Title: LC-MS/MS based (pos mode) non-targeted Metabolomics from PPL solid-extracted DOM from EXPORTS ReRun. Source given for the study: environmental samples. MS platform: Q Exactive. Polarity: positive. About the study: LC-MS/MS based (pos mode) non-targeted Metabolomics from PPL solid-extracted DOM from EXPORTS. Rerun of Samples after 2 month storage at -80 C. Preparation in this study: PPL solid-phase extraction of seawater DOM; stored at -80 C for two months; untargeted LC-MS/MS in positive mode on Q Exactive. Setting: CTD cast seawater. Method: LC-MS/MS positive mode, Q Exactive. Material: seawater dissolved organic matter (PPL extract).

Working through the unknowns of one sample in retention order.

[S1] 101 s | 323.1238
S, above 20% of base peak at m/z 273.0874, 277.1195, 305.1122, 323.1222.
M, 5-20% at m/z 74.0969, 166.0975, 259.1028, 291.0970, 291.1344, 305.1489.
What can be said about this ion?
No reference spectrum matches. No formula scored well. Neutral losses: CH4O to 291.0970, CH2O2 to 277.1195. Small ions: 166.0975 C8H12N3O+, 74.0969 C4H12N+.

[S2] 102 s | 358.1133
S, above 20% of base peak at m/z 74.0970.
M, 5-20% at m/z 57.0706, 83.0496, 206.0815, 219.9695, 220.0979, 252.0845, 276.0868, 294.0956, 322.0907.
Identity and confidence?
Best ion formula, uncertain: C15H20NO9+. This scan alone may not settle the call. Confidence 0.74.
Assigned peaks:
  276.0868 C14H14NO5+ (CH6O4 lost)
  220.0979 C12H14NO3+
  206.0815 C11H12NO3+
  83.0496 C5H7O+
  74.0970 C4H12N+
  57.0706 C4H9+

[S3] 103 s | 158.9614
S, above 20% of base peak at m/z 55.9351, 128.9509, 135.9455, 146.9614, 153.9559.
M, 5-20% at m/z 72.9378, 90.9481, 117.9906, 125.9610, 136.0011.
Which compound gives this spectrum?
Likely inorganic or metal-containing ion. Confidence 0.80.

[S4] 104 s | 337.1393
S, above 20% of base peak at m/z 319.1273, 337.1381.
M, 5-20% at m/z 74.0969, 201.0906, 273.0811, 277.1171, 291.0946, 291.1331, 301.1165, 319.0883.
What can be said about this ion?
Best ion formula, uncertain: C16H21N2O6+. This scan alone may not settle the call.

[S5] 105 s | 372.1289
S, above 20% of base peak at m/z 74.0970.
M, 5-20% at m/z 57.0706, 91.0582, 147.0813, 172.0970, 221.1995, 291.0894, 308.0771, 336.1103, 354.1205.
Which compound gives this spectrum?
Ion C16H22NO9+, likely [M+H]+ of C16H21NO9; structure open. This scan alone may not settle the call. Confidence 0.77.
Assigned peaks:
  308.0771 C14H14NO7+ (C2H8O2 lost)
  172.0970 C8H14NO3+
  147.0813 C10H11O+
  74.0970 C4H12N+
  57.0706 C4H9+

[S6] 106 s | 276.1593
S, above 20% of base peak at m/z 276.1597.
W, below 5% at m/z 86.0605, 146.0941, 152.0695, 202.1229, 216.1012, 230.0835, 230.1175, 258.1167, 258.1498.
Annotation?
Ion C16H22NO3+, likely [M+H]+ of C16H21NO3; structure open. Confidence 0.72.
Assigned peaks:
  276.1597 C16H22NO3+ precursor
  258.1498 C16H20NO2+ (H2O lost)
  230.1175 C14H16NO2+ (C2H6O lost)
  202.1229 C13H16NO+ (C3H6O2 lost)
  86.0605 C4H8NO+

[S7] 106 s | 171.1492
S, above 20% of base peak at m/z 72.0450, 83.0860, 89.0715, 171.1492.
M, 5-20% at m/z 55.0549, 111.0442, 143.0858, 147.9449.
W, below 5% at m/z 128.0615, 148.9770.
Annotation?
Ion C9H19N2O+, likely [M+H]+ of C9H18N2O; structure open. Confidence 0.88.
Assigned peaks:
  171.1492 C9H19N2O+ precursor
  89.0715 C3H9N2O+ (C6H10 lost)
  83.0860 C6H11+ (C3H8N2O lost)
  72.0450 C3H6NO+ (C6H13N lost)
  55.0549 C4H7+
Possible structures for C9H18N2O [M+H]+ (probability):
  3-Cyclohexyl-1,1-dimethylurea, CN(C)C(=O)NC1CCCCC1, p=14%
  not listed, p=86%

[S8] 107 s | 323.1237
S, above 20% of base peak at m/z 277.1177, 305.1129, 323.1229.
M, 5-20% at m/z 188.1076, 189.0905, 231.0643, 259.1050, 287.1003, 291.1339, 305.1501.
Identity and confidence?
Ion C15H19N2O6+, likely [M+H]+ of C15H18N2O6; structure open. Confidence 0.70.
Assigned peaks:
  323.1229 C15H19N2O6+ precursor
  305.1129 C15H17N2O5+ (H2O lost)
  259.1050 C11H17NO6+•
  189.0905 C12H13O2+
  188.1076 C12H14NO+

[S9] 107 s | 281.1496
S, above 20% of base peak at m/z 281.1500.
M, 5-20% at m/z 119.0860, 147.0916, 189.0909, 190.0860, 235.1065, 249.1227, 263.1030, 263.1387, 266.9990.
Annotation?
Ion C14H21N2O4+, likely [M+H]+ of C14H20N2O4; structure open. Confidence 0.78.
Assigned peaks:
  281.1500 C14H21N2O4+ precursor
  263.1387 C14H19N2O3+ (H2O lost)
  190.0860 C11H12NO2+ (C3H9NO2 lost)
  189.0909 C12H13O2+ (C2H8N2O2 lost)
  147.0916 C9H11N2+
  119.0860 C9H11+

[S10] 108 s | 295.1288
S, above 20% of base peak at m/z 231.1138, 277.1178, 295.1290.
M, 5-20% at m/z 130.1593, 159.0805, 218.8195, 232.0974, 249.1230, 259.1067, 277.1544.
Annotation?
Ion C14H19N2O5+, likely [M+H]+ of C14H18N2O5; structure open. Confidence 0.85.
Assigned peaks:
  295.1290 C14H19N2O5+ precursor
  249.1230 C13H17N2O3+ (CH2O2 lost)
  232.0974 C13H14NO3+ (CH5NO2 lost)
  231.1138 C13H15N2O2+ (CH2O2 + H2O lost)
  159.0805 C11H11O+
Possible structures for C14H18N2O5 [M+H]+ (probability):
  NC(=O)CCC(NC(Cc1ccccc1)C(=O)O)C(=O)O, p=11%
  O=C1CC(C2C(=O)NC(=O)C2C2(O)CCCCC2)C(=O)N1, p=4%
  not listed, p=85%

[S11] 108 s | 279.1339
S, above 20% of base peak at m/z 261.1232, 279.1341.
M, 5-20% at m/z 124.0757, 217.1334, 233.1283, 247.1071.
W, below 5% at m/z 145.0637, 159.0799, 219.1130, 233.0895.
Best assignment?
Best ion formula, uncertain: C14H19N2O4+. Confidence 0.76.
Assigned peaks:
  279.1341 C14H19N2O4+ precursor
  261.1232 C14H17N2O3+ (H2O lost)
  233.1283 C13H17N2O2+ (CH2O2 lost)
  219.1130 C12H15N2O2+ (C2H4O2 lost)
  217.1334 C13H17N2O+ (CH2O3 lost)
  159.0799 C11H11O+
  124.0757 C7H10NO+

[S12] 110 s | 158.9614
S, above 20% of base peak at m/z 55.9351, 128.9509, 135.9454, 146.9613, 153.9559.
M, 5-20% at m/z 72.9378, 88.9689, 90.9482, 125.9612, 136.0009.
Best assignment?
Likely inorganic or metal-containing ion. Confidence 0.80.

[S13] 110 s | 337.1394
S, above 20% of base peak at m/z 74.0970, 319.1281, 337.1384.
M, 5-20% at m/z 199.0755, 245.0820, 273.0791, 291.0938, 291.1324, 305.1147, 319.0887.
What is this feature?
Best ion formula, uncertain: C16H21N2O6+. Confidence 0.85.
Assigned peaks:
  337.1384 C16H21N2O6+ precursor
  305.1147 C15H17N2O5+ (CH4O lost)
  245.0820 C14H13O4+ (C2H8N2O2 lost)
  199.0755 C13H11O2+
  74.0970 C4H12N+

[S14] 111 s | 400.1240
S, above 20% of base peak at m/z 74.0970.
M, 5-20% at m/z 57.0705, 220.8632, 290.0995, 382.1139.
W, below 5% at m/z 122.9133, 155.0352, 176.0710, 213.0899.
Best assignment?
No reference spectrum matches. Candidate ion formulas, none certain: C14H24N3NaO7P+ (score 0.69, explains 71%). Top candidate: [M+Na]+ of C14H24N3O7P. Under C14H24N3NaO7P+: fragment formulas: 382.1139 C14H22N3NaO6P+, 176.0710 C10H10NO2+, 74.0970 C4H12N+, 57.0705 C4H9+.

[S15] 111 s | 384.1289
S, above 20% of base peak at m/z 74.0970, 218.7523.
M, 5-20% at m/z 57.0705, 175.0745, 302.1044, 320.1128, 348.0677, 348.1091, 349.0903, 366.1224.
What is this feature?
Ion C17H22NO9+, likely [M+H]+ of C17H21NO9; structure open. This scan alone may not settle the call. Confidence 0.77.
Assigned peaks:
  348.1091 C17H18NO7+ (2 H2O lost)
  320.1128 C16H18NO6+ (CH2O2 + H2O lost)
  74.0970 C4H12N+
  57.0705 C4H9+
Possible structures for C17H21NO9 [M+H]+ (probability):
  CC(=O)OC1C(=O)NC2OC(=O)C34CC(=O)OC3C(O)C(O)(C(C)(C)C)C214, p=12%
  not listed, p=88%

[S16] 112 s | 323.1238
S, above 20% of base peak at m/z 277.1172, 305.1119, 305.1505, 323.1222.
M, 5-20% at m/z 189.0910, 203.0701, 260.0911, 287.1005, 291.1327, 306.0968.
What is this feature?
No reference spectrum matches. No formula scored well. Neutral losses: NH3 to 306.0968.

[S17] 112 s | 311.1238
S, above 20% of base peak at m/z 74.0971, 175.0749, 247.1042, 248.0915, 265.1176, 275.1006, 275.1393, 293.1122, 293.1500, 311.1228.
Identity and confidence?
Composition C14H19N2O6+; not identified further. Likely class: Carboxylic acids and derivatives. This scan alone may not settle the call. Confidence 0.98.
Assigned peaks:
  311.1228 C14H19N2O6+ precursor
  248.0915 C13H14NO4+ (CH5NO2 lost)
  175.0749 C11H11O2+
  74.0971 C4H12N+

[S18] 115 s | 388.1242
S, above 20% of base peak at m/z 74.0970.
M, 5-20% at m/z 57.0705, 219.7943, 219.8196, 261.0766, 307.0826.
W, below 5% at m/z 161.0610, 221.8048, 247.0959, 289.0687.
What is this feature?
Best ion formula, uncertain: C16H22NO10+. Another ion of the same compound would help confirm this. Confidence 0.80.
Assigned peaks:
  307.0826 C15H15O7+ (CH7NO3 lost)
  261.0766 C14H13O5+
  161.0610 C10H9O2+
  74.0970 C4H12N+
  57.0705 C4H9+

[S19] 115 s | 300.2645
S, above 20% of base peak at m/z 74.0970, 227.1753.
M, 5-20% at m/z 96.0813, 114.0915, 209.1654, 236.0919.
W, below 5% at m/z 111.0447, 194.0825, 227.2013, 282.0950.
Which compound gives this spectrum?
Best ion formula, uncertain: C16H34N3O2+. Confidence 0.67.
Assigned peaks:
  227.2013 C14H27O2+ (C2H7N3 lost)
  227.1753 C12H23N2O2+ (C4H11N lost)
  114.0915 C6H12NO+
  111.0447 C6H7O2+
  96.0813 C6H10N+
  74.0970 C4H12N+

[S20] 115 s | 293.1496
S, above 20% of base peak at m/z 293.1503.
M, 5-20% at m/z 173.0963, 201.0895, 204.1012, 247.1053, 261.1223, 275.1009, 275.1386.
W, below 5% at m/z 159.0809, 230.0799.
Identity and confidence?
Ion C15H21N2O4+, likely [M+H]+ of C15H20N2O4; structure open.

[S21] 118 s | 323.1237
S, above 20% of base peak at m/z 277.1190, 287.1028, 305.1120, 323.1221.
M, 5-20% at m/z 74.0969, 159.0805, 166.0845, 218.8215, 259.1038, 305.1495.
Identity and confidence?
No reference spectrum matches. No formula scored well. Neutral losses: 2 H2O to 287.1028, CH2O2 to 277.1190. Small ions: 74.0969 C4H12N+.

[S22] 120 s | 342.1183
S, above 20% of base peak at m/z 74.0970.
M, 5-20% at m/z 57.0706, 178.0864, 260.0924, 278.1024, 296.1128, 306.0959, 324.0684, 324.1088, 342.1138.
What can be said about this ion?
Ion C15H20NO8+, likely [M+H]+ of C15H19NO8; structure open. Confidence 0.86.
Assigned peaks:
  324.1088 C15H18NO7+ (H2O lost)
  296.1128 C14H18NO6+ (CH2O2 lost)
  278.1024 C14H16NO5+ (CH2O2 + H2O lost)
  260.0924 C14H14NO4+ (CH6O4 lost)
  178.0864 C10H12NO2+
  74.0970 C4H12N+
  57.0706 C4H9+

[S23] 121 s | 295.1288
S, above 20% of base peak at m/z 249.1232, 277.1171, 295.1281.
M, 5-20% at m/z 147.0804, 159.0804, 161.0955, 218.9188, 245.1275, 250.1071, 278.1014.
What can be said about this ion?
Ion C14H19N2O5+, likely [M+H]+ of C14H18N2O5; structure open. Confidence 0.85.
Assigned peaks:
  295.1281 C14H19N2O5+ precursor
  250.1071 C13H16NO4+ (CH3NO lost)
  249.1232 C13H17N2O3+ (CH2O2 lost)
  161.0955 C11H13O+
  159.0804 C11H11O+
  147.0804 C10H11O+

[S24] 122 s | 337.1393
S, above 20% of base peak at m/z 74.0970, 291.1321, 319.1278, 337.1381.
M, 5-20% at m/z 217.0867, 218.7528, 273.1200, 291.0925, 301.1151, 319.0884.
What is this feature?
Ion C16H21N2O6+, likely [M+H]+ of C16H20N2O6; structure open. This scan alone may not settle the call. Confidence 0.75.
Assigned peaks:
  337.1381 C16H21N2O6+ precursor
  217.0867 C13H13O3+
  74.0970 C4H12N+

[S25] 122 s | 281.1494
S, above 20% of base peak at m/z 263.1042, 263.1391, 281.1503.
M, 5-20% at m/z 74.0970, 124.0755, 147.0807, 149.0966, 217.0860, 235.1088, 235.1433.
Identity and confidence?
Best ion formula, uncertain: C14H21N2O4+. Confidence 0.82.
Assigned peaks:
  281.1503 C14H21N2O4+ precursor
  263.1391 C14H19N2O3+ (H2O lost)
  235.1088 C12H15N2O3+ (C2H6O lost)
  217.0860 C13H13O3+ (CH8N2O lost)
  149.0966 C10H13O+
  147.0807 C10H11O+
  124.0755 C7H10NO+
  74.0970 C4H12N+

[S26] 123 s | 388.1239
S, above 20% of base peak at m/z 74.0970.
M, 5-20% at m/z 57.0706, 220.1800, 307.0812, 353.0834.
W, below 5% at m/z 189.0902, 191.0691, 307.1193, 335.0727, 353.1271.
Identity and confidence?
Best ion formula, uncertain: C16H22NO10+. Another ion of the same compound would help confirm this. Confidence 0.84.
Assigned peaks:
  307.0812 C15H15O7+ (CH7NO3 lost)
  74.0970 C4H12N+
  57.0706 C4H9+

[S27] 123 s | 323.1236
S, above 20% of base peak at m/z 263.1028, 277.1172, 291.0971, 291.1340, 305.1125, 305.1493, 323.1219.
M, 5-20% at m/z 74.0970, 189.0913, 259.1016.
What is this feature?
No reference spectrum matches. No formula scored well. Neutral losses: H2O to 305.1125, CH4O to 291.0971, C2H4O2 to 263.1028. Small ions: 74.0970 C4H12N+.

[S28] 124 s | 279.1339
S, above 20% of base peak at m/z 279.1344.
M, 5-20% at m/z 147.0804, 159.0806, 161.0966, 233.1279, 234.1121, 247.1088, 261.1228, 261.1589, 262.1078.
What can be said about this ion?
Ion C14H19N2O4+, likely [M+H]+ of C14H18N2O4; structure open. Confidence 0.79.
Assigned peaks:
  279.1344 C14H19N2O4+ precursor
  262.1078 C14H16NO4+ (NH3 lost)
  247.1088 C13H15N2O3+ (CH4O lost)
  234.1121 C13H16NO3+ (CH3NO lost)
  233.1279 C13H17N2O2+ (CH2O2 lost)
  161.0966 C11H13O+
  159.0806 C11H11O+
  147.0804 C10H11O+

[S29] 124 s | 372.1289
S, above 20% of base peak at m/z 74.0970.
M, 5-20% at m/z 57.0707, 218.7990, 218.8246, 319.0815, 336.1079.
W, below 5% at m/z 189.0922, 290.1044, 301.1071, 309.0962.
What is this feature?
Best ion formula, uncertain: C16H22NO9+. This scan alone may not settle the call. Confidence 0.90.
Assigned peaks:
  336.1079 C16H18NO7+ (2 H2O lost)
  319.0815 C16H15O7+ (2 H2O + NH3 lost)
  189.0922 C12H13O2+
  57.0707 C4H9+

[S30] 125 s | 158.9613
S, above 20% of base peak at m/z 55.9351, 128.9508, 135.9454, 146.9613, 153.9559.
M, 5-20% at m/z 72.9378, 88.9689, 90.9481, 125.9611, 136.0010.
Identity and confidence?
Likely inorganic or metal-containing ion. Confidence 0.80.
